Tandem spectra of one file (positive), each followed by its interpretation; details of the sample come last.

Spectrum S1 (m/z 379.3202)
mz[67.0550]=9
mz[79.0545]=12 "C6H7+"
mz[81.0701]=28 "C6H9+"
mz[83.0859]=12 "C6H11+"
mz[89.0602]=9
mz[91.0545]=7 "C7H7+"
mz[93.0704]=22 "C7H9+"
mz[95.0490]=7 "C6H7O+"
mz[95.0855]=39 "C7H11+"
mz[97.1012]=6 "C7H13+"
mz[105.0697]=8 "C8H9+"
mz[107.0856]=20 "C8H11+"
mz[109.0647]=64 "C7H9O+"
mz[109.1014]=25 "C8H13+"
mz[113.0589]=5 "C6H9O2+"
mz[119.0854]=7 "C9H11+"
mz[121.1010]=22 "C9H13+"
mz[123.0802]=41 "C8H11O+"
mz[123.1165]=14 "C9H15+"
mz[133.1012]=8 "C10H13+"
mz[135.1171]=17 "C10H15+"
mz[137.1322]=7 "C10H17+"
mz[149.1322]=12 "C11H17+"
mz[155.0703]=43 "C8H11O3+"
mz[157.1011]=11 "C12H13+"
mz[159.1161]=5 "C12H15+"
mz[163.1474]=9 "C12H19+"
mz[179.1426]=58 "C12H19O+"
mz[180.1462]=10
mz[211.1492]=7
mz[233.2266]=10
mz[321.2428]=5
mz[363.3058]=12
mz[365.3205]=9
mz[377.3056]=100
mz[379.3197]=19 "precursor"
Call: Ion C24H43O3+, likely [M+H]+ of C24H42O3; structure open. Estimated probability 0.96. RT = 945 s

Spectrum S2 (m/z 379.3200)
mz[67.0546]=24 "C5H7+"
mz[69.0703]=9 "C5H9+"
mz[71.0494]=21 "C4H7O+"
mz[77.0389]=8 "C6H5+"
mz[79.0546]=36 "C6H7+"
mz[81.0701]=68 "C6H9+"
mz[83.0857]=8 "C6H11+"
mz[89.0600]=34
mz[91.0545]=20 "C7H7+"
mz[93.0701]=63 "C7H9+"
mz[95.0857]=100 "C7H11+"
mz[96.0892]=7
mz[105.0546]=9 "C4H9O3+"
mz[105.0699]=9 "C8H9+"
mz[107.0856]=51 "C8H11+"
mz[109.0653]=7 "C7H9O+"
mz[109.1012]=62 "C8H13+"
mz[111.0807]=18 "C7H11O+"
mz[119.0858]=10 "C9H11+"
mz[121.1014]=57 "C9H13+"
mz[123.0807]=10 "C8H11O+"
mz[123.1169]=38 "C9H15+"
mz[133.1013]=9 "C10H13+"
mz[135.1170]=52 "C10H15+"
mz[137.1321]=19 "C10H17+"
mz[147.1166]=9 "C11H15+"
mz[149.1323]=42 "C11H17+"
mz[151.1482]=9 "C11H19+"
mz[163.1482]=25 "C12H19+"
mz[177.1636]=18 "C13H21+"
mz[191.1798]=6
mz[233.2267]=34
mz[234.2306]=7
mz[277.2519]=7 "C19H33O+"
mz[377.3069]=16
mz[379.3212]=71 "precursor"
Call: Ion formula probably C24H43O3+. Estimated probability 0.76. RT = 951 s

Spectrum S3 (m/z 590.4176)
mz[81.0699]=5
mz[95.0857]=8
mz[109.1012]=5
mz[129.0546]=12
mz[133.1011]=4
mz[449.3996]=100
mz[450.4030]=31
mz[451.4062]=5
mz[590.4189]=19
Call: Ion formula C31H61NO7P+; adduct and structure open. RT = 951 s

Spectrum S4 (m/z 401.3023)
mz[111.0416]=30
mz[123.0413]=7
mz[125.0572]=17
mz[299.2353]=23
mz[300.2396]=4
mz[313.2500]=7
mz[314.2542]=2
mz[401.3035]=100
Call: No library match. Tentative formulas, best first: C24H42NaO3+ (86% of fragment height). RT = 954 s

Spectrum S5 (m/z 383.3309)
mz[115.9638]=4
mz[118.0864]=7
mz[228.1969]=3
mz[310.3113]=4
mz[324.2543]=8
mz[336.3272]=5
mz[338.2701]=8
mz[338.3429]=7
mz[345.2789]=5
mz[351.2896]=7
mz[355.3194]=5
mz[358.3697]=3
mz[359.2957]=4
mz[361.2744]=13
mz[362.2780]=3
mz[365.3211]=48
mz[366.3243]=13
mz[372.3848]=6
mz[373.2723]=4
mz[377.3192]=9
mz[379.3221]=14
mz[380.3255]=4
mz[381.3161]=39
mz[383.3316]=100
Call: Ion formula probably C27H43O+. A better scan would help confirm this. RT = 961 s

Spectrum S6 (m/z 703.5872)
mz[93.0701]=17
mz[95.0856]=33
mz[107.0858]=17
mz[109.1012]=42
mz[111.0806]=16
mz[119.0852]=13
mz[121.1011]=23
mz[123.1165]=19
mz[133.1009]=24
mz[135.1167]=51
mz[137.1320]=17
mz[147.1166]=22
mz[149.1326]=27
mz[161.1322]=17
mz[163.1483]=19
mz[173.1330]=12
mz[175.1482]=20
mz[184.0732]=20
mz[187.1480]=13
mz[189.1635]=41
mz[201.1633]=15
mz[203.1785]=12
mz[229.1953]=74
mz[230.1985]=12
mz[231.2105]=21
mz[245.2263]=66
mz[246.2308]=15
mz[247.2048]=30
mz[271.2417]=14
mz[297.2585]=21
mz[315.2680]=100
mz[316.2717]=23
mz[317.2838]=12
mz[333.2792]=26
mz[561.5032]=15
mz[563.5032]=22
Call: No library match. No confident formula. Fragments with one fitting formula: 161.1322 C12H17+, 147.1166 C11H15+, 137.1320 C10H17+, 135.1167 C10H15+, 133.1009 C10H13+, 123.1165 C9H15+, 121.1011 C9H13+, 119.0852 C9H11+, 111.0806 C7H11O+, 109.1012 C8H13+, 107.0858 C8H11+, 95.0856 C7H11+, 93.0701 C7H9+. RT = 964 s

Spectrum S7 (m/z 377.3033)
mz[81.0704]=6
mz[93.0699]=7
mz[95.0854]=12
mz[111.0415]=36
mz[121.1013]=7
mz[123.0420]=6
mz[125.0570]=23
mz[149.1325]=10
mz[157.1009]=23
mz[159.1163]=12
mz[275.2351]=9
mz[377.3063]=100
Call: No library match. No confident formula. Fragments with one fitting formula: 159.1163 C12H15+, 157.1009 C12H13+, 149.1325 C11H17+, 121.1013 C9H13+, 95.0854 C7H11+, 93.0699 C7H9+. RT = 965 s

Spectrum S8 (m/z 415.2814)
mz[123.0420]=7 "C5H8NaO2+"
mz[153.0520]=71 "C6H10NaO3+"
mz[154.0556]=5
mz[167.0680]=41 "C7H12NaO3+"
mz[271.2043]=9 "C19H27O+"
mz[285.2196]=4 "C20H29O+"
mz[413.3033]=8
mz[415.2823]=100 "precursor"
Call: Ion C24H40NaO4+, likely [M+Na]+ of C24H40O4; structure open. Estimated probability 0.84. RT = 968 s

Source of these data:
Species: Discodermia (sponge)
Setting: Solomon Islands
Method: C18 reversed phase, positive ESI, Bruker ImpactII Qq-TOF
Material: frozen sponge tissue
Extract: dichloromethane-methanol (1:1)
Study: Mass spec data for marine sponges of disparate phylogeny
